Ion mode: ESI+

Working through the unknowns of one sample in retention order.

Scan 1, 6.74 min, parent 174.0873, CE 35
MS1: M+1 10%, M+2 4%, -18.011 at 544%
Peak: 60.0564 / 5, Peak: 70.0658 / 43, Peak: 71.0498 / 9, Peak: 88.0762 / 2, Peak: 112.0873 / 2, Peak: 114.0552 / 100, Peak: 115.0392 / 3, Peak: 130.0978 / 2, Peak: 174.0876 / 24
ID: [M+H]+ of C6H11N3O3, probably 2-oxoarginine, N=C(N)NCCCC(=O)C(=O)O.
Candidates for C6H11N3O3 [M+H]+, with the chance of each: 2-oxoarginine, N=C(N)NCCCC(=O)C(=O)O, p=0.70 | other, p=0.30

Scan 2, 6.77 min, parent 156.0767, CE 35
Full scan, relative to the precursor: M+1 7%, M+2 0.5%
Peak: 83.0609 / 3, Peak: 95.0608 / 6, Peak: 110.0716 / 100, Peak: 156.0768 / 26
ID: Neutral losses: CH2O2 to 110.0716. Peaks explained: 110.0716 C5H8N3+, 95.0608 C5H7N2+. Likely histidine, NC(Cc1c[nH]cn1)C(=O)O or a close isomer (C6H9N3O2, [M+H]+).
Candidates for C6H9N3O2 [M+H]+, with the chance of each: histidine, NC(Cc1c[nH]cn1)C(=O)O, p=0.45 | other, p=0.55

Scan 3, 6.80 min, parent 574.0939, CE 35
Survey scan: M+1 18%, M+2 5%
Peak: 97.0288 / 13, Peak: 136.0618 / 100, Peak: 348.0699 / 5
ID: [M+H]+ of C16H25N5O14P2; a weak lead is COC1OC(COP(=O)(O)OP(=O)(O)OCC2OC(n3cnc4c(N)ncnc43)C(O)C2O)C(O)C1O or something close to it.
